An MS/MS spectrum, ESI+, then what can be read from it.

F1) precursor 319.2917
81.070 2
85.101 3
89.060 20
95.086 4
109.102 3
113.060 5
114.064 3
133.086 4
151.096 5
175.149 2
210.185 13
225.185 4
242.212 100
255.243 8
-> Low-mass fragments fit 113.060 C6H9O2+, 89.060 C4H9O2+. No confident formula. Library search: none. Observed at 334 s.

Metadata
Acquired on: Q Exactive
Study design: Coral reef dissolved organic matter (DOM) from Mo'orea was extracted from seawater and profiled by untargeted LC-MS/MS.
Run type: blank
Method: Q Exactive LC-MS/MS, PPL extract
Study: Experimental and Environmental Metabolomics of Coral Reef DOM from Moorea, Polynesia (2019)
